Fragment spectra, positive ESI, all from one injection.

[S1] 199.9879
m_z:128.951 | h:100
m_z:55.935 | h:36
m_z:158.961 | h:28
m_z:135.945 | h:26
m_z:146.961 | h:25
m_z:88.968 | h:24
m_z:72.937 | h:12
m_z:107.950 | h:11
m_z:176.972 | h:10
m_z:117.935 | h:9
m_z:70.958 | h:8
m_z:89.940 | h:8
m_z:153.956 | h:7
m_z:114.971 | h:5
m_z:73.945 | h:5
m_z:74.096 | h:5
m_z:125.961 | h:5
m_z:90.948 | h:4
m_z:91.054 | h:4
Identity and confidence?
Likely inorganic or metal-containing ion. Retention 278 s.

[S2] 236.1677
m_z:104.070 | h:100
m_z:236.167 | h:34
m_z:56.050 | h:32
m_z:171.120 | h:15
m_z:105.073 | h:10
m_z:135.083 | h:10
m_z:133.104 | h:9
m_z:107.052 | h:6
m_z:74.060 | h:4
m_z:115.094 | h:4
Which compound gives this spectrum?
Ranked ion formulas (unconfirmed): C11H26NO2S+ 0.86. If right, neutral C11H25NO2S, [M+H]+. Under C11H26NO2S+: peaks explained: 171.120 C10H19S+, 135.083 C6H15OS+, 133.104 C7H17S+, 107.052 C4H11OS+, 104.070 C4H10NO2+, 74.060 C3H8NO+, 56.050 C3H6N+. Retention 279 s.

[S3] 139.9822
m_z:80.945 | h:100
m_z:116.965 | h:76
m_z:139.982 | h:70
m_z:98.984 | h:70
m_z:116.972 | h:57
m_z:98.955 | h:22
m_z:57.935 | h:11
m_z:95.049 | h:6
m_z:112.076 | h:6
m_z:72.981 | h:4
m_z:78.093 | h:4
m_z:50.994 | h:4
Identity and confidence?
Likely inorganic or metal-containing ion. Retention 279 s.

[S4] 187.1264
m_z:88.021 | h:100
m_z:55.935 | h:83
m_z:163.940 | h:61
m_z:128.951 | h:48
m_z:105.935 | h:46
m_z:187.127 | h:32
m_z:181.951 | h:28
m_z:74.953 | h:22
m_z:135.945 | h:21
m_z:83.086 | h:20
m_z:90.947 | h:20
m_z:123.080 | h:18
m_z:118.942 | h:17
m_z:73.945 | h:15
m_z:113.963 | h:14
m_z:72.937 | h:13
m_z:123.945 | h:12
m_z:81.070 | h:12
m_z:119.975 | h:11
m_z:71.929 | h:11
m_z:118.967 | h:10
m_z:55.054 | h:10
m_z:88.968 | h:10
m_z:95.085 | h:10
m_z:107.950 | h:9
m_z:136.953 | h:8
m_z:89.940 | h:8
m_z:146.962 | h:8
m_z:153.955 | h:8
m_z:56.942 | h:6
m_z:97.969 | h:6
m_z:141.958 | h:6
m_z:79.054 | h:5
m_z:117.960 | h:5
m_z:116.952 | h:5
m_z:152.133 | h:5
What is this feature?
The ion is C9H19N2S+. A better scan would help confirm this. Much of the strong signal is not assigned to this ion. Retention 281 s.

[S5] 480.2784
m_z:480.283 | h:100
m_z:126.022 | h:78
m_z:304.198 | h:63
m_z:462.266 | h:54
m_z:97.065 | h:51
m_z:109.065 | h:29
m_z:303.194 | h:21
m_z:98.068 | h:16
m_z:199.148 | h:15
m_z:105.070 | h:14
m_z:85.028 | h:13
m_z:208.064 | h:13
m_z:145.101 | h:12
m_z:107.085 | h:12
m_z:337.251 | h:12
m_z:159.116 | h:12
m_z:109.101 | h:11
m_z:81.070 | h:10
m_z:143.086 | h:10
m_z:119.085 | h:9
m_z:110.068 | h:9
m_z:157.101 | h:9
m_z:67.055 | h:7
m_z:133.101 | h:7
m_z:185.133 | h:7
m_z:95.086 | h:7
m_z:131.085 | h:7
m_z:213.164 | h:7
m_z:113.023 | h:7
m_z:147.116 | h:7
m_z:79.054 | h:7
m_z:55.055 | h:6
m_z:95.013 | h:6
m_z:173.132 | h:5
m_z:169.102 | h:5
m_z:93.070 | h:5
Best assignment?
Low-mass fragments fit 173.132 C13H17+, 159.116 C12H15+, 157.101 C12H13+, 147.116 C11H15+, 145.101 C11H13+, 143.086 C11H11+, 133.101 C10H13+, 131.085 C10H11+, 119.085 C9H11+, 113.023 C5H5O3+, 109.101 C8H13+, 109.065 C7H9O+, 107.085 C8H11+, 105.070 C8H9+, 97.065 C6H9O+, 95.086 C7H11+, 95.013 C5H3O2+, 93.070 C7H9+, 85.028 C4H5O2+, 81.070 C6H9+, 79.054 C6H7+, 67.055 C5H7+, 55.055 C4H7+. Retention 283 s.

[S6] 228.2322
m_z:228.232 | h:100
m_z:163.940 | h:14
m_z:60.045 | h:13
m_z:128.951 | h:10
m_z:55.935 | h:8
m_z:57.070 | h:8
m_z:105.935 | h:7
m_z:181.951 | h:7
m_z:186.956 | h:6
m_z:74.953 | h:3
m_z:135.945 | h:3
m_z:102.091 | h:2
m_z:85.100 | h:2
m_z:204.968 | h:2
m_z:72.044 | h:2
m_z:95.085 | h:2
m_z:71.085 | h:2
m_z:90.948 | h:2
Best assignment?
The ion is C14H30NO+. Retention 284 s.

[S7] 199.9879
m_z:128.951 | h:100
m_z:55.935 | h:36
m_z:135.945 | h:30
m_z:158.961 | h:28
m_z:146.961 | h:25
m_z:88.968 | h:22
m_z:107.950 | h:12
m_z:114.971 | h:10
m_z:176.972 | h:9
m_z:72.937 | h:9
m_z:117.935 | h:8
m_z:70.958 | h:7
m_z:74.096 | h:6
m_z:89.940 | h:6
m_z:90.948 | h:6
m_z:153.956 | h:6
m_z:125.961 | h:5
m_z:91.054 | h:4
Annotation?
Likely inorganic or metal-containing ion. Retention 285 s.

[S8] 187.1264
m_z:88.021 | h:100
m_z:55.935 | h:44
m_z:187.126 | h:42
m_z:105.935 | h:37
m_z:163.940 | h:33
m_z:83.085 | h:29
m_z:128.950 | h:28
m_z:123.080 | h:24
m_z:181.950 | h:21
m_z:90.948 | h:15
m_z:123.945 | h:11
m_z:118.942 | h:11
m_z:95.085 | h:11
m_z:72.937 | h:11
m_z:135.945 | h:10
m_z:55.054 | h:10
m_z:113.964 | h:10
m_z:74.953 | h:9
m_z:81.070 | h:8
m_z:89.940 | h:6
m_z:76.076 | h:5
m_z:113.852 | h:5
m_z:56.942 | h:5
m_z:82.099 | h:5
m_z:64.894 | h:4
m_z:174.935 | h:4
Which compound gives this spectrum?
The ion is C9H19N2S+. A better scan would help confirm this. Much of the strong signal is not assigned to this ion. Retention 288 s.

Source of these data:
Species: Mus musculus
Instrument: Q Exactive
Data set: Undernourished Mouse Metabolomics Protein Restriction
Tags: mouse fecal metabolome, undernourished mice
